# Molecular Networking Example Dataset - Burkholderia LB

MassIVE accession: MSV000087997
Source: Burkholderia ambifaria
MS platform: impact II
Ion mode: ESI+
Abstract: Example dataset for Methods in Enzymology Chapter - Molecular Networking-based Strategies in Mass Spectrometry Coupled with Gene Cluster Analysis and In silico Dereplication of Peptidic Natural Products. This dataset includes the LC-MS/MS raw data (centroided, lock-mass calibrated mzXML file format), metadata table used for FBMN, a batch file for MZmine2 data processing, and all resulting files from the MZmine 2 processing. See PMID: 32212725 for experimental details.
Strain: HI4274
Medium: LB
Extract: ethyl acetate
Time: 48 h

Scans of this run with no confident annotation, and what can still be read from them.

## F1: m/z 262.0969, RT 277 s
262.097 100 (C16H12N3O+ (precursor)) | 217.076 29 (C15H9N2+ (loss of CH3NO)) | 219.091 10 (C15H11N2+ (loss of HNCO)) | 91.054 4 (C7H7+)
Result: Likely formula C16H11N3O ([M+H]+, ion C16H12N3O+). A better scan would help confirm this.

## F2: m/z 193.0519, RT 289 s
130.065 100 (C9H8N+ (loss of CH2ClN)) | 157.076 91 (C10H9N2+ (loss of HCl)) | 193.052 40 (C10H10ClN2+ (precursor)) | 106.998 10 | 78.967 7 | 147.059 4
Result: Likely formula C10H9ClN2 ([M+H]+, ion C10H10ClN2+).

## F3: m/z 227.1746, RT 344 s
227.175 100 (C12H23N2O2+ (precursor)) | 86.096 71 (C5H12N+) | 154.159 19 (C10H20N+ (loss of C2H3NO2)) | 199.180 16 (C11H23N2O+ (loss of CO)) | 114.091 15 (C6H12NO+) | 182.153 14 (C11H20NO+ (loss of CH3NO)) | 98.097 5 (C6H12N+)
Result: [M+H]+ of C12H22N2O2; a weak lead is Cyclo(L-leucyl-leucyl), CC(C)CC1NC(=O)C(CC(C)C)NC1=O or something close to it. Class: Carboxylic acids and derivatives.
Candidates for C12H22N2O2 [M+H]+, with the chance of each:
  Cyclo(L-leucyl-leucyl), CC(C)CC1NC(=O)C(CC(C)C)NC1=O (0.51)
  Cyclo-(Leu-Ile), CCC(C)C1N=C(O)C(CC(C)C)N=C1O (0.04)
  something else (0.45)

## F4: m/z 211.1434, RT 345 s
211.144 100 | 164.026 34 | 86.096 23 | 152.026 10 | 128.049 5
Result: Likely formula C11H18N2O2 ([M+H]+, ion C11H19N2O2+).

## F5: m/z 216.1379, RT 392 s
216.138 100 (C14H18NO+ (precursor)) | 173.083 69 | 144.080 15 (C10H10N+ (loss of C4H8O)) | 159.068 4 | 186.091 2
Result: Likely formula C14H17NO ([M+H]+, ion C14H18NO+). Class: Quinolines and derivatives.

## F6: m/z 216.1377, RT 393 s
216.138 100 (C14H18NO+ (precursor)) | 173.083 75 | 144.081 19 (C10H10N+ (loss of C4H8O)) | 186.091 5 (C12H12NO+ (loss of C2H6)) | 130.065 4 (C9H8N+ (loss of C5H10O))
Result: Likely formula C14H17NO ([M+H]+, ion C14H18NO+). Class: Quinolines and derivatives.

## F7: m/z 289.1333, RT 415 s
289.133 100 (C19H17N2O+ (precursor)) | 274.109 19 | 246.114 10 | 144.043 8 (C9H6NO+) | 261.098 5
Result: Likely formula C19H16N2O ([M+H]+, ion C19H17N2O+).

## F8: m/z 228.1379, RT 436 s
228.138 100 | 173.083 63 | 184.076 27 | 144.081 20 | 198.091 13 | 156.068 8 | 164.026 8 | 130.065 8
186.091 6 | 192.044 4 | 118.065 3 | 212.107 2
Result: Ranked ion formulas (unconfirmed): C15H18NO+ (score 0.94, explains 80%). Top candidate: [M+H]+ of C15H17NO. Under C15H18NO+: fragments: 198.091 C13H12NO+, 186.091 C12H12NO+, 184.076 C12H10NO+, 144.081 C10H10N+, 130.065 C9H8N+, 118.065 C8H8N+.

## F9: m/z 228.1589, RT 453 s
127.111 100 (C8H15O+) | 102.055 83 (C4H8NO2+) | 74.060 18 (C3H8NO+) | 173.083 13 | 144.044 12 | 210.149 11 (C12H20NO2+ (loss of H2O)) | 184.074 7 | 85.028 5 (C4H5O2+)
159.067 4 | 198.091 4
Result: [M+H]+ of C12H21NO3; best candidate, uncertain: C8-homoserine lactone, CCCCCCCC(=O)NC1CCOC1=O. Class: Carboxylic acids and derivatives.
Candidates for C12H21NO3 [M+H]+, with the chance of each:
  C8-homoserine lactone, CCCCCCCC(=O)NC1CCOC1=O (0.63)
  CCCCC(C)CC(=O)NC1CCOC1=O (in silico) (0.03)
  something else (0.34)

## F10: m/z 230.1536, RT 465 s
230.154 100 (C15H20NO+ (precursor)) | 173.083 46 | 144.080 9 (C10H10N+ (loss of C5H10O)) | 174.087 6 | 186.091 3 (C12H12NO+ (loss of C3H8)) | 130.065 2 (C9H8N+)
Result: [M+H]+ of C15H19NO; best candidate, uncertain: 3-Methyl-2-pentyl-1H-quinolin-4-one, CCCCCc1[nH]c2ccccc2c(=O)c1C. Class: Quinolines and derivatives.
Candidates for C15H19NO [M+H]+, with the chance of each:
  3-Methyl-2-pentyl-1H-quinolin-4-one, CCCCCc1[nH]c2ccccc2c(=O)c1C (0.62)
  1-Methyl-2-pentyl-4(1H)-quinolinone, CCCCCc1cc(=O)c2ccccc2n1C (0.04)
  2-methyl-3-pentyl-1H-quinolin-4-one, CCCCCc1c(C)[nH]c2ccccc2c1=O (0.04)
  something else (0.30)

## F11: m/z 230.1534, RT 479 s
230.154 100 (C15H20NO+ (precursor)) | 173.083 57 | 144.044 46 (C9H6NO+ (loss of C6H14)) | 86.006 9 | 212.106 8 | 116.049 4 (C8H6N+) | 186.092 4 (C12H12NO+ (loss of C3H8))
Result: Likely formula C15H19NO ([M+H]+, ion C15H20NO+).
Candidates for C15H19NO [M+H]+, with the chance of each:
  1-Methyl-2-pentyl-4(1H)-quinolinone, CCCCCc1cc(=O)c2ccccc2n1C (0.32)
  4-methoxy-2-pentylquinoline, CCCCCc1cc(OC)c2ccccc2n1 (0.11)
  3-Methyl-2-pentyl-1H-quinolin-4-one, CCCCCc1[nH]c2ccccc2c(=O)c1C (0.03)
  something else (0.54)

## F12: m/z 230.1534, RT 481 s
230.154 100 (C15H20NO+ (precursor)) | 144.044 64 (C9H6NO+ (loss of C6H14)) | 173.083 58 | 86.006 13 | 184.075 12 | 116.049 6 (C8H6N+) | 186.091 5 (C12H12NO+ (loss of C3H8))
Result: Likely formula C15H19NO ([M+H]+, ion C15H20NO+). Class: Quinolines and derivatives.
Candidates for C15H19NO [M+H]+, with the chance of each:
  1-Methyl-2-pentyl-4(1H)-quinolinone, CCCCCc1cc(=O)c2ccccc2n1C (0.32)
  4-methoxy-2-pentylquinoline, CCCCCc1cc(OC)c2ccccc2n1 (0.11)
  3-Methyl-2-pentyl-1H-quinolin-4-one, CCCCCc1[nH]c2ccccc2c(=O)c1C (0.03)
  something else (0.54)

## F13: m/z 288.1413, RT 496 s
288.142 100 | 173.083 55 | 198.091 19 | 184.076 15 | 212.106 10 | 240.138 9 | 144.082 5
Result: Neutral losses: CH4S to 240.138. Ranked ion formulas (unconfirmed): C17H22NOS+ (score 0.61, explains 91%). Top candidate: [M+H]+ of C17H21NOS. Under C17H22NOS+: main product ions: 240.138 C16H18NO+, 212.106 C14H14NO+, 198.091 C13H12NO+, 184.076 C12H10NO+.

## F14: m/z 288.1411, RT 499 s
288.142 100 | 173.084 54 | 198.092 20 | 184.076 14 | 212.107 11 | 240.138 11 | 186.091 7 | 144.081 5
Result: Neutral losses: CH4S to 240.138. Ranked ion formulas (unconfirmed): C17H22NOS+ (score 0.79, explains 100%); C13H22NO6+ (score 0.11, explains 76%). Top candidate: [M+H]+ of C17H21NOS. Under C17H22NOS+: fragments: 240.138 C16H18NO+, 212.107 C14H14NO+, 198.092 C13H12NO+, 186.091 C12H12NO+, 184.076 C12H10NO+, 144.081 C10H10N+.

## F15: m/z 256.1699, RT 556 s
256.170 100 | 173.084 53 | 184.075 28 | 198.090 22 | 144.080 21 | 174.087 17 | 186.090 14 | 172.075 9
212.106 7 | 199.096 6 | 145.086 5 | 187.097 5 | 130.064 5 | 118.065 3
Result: Ranked ion formulas (unconfirmed): C17H22NO+ (score 0.85, explains 79%). Top candidate: [M+H]+ of C17H21NO. Under C17H22NO+: main product ions: 212.106 C14H14NO+, 198.090 C13H12NO+, 186.090 C12H12NO+, 184.075 C12H10NO+, 172.075 C11H10NO+, 144.080 C10H10N+, 130.064 C9H8N+, 118.065 C8H8N+.

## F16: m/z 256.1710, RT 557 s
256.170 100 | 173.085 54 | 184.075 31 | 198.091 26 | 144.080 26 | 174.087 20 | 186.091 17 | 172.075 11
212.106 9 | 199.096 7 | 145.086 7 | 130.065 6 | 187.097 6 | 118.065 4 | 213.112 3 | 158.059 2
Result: By mass alone: 144.080 C10H10N+, 130.065 C9H8N+, 118.065 C8H8N+.
